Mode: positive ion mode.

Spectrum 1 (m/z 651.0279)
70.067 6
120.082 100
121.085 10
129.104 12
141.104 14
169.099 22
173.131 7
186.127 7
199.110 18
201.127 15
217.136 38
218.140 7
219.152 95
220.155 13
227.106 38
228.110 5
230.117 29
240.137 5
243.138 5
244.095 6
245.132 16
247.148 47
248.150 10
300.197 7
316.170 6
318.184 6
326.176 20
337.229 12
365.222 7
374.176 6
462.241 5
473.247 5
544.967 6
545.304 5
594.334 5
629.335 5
Low-mass fragments fit 141.104 C7H13N2O+, 70.067 C4H8N+. RT = 245 s

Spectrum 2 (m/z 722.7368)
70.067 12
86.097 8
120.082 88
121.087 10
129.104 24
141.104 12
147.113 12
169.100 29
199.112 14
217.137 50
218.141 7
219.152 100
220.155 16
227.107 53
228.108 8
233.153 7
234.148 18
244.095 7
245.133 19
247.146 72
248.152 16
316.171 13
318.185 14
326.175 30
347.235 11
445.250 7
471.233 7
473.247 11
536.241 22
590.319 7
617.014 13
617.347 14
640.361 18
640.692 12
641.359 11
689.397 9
Low-mass fragments fit 141.104 C7H13N2O+, 86.097 C5H12N+, 70.067 C4H8N+. RT = 235 s

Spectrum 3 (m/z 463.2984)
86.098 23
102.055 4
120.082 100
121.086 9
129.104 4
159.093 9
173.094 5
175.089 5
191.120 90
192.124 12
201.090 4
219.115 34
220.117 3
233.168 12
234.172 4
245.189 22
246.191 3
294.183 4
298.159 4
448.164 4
Low-mass fragments fit 86.098 C5H12N+. Often a marker: 86.098 (leucine or isoleucine immonium); isomers are possible. Candidate ion formulas, none certain: C26H43N2O3S+ (score 0.20, explains 92%). RT = 237 s

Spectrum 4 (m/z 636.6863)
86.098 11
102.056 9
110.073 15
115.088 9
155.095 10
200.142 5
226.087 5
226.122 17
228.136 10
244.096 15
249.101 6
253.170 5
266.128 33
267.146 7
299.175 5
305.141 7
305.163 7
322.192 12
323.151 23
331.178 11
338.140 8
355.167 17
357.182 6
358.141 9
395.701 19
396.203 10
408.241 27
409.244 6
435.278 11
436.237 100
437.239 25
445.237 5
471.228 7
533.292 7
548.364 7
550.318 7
Low-mass fragments fit 115.088 C5H11N2O+, 102.056 C4H8NO2+, 86.098 C5H12N+. RT = 246 s

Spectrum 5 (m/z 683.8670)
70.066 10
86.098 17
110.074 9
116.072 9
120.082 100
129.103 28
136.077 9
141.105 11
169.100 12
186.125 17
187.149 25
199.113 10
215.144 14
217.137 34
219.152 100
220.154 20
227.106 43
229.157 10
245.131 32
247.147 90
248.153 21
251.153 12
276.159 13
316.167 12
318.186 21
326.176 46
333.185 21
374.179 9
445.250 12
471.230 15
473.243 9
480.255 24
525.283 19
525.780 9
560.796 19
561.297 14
Low-mass fragments fit 116.072 C5H10NO2+, 86.098 C5H12N+, 70.066 C4H8N+. Often a marker: 86.098 (leucine or isoleucine immonium); isomers are possible. RT = 243 s

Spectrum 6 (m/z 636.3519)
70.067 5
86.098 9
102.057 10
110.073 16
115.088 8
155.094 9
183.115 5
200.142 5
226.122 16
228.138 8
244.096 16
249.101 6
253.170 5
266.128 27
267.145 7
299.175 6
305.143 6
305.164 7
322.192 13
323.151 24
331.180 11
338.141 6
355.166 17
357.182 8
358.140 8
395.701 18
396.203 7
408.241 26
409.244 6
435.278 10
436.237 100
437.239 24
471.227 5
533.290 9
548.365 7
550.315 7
Low-mass fragments fit 115.088 C5H11N2O+, 102.057 C4H8NO2+, 86.098 C5H12N+. Candidate ion formulas, none certain: C37H50NO8+ (score 0.08, explains 91%). RT = 245 s

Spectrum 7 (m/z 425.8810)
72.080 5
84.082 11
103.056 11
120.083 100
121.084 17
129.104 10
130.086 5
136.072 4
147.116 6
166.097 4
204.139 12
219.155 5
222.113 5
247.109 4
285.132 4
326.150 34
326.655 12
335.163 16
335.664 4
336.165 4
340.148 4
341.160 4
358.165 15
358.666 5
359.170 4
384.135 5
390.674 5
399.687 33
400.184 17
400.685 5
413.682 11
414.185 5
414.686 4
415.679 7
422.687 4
Low-mass fragments fit 129.104 C6H13N2O+, 84.082 C5H10N+. RT = 243 s

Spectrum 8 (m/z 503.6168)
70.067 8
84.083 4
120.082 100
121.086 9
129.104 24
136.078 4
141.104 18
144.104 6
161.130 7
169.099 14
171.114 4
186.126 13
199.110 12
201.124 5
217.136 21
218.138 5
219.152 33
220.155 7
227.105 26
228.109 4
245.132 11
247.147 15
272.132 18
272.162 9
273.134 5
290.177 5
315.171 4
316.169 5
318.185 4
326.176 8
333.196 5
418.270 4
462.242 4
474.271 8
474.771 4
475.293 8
Low-mass fragments fit 141.104 C7H13N2O+, 70.067 C4H8N+. RT = 236 s

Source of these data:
Organism: Mus musculus
Mass spectrometer: impact
Preparation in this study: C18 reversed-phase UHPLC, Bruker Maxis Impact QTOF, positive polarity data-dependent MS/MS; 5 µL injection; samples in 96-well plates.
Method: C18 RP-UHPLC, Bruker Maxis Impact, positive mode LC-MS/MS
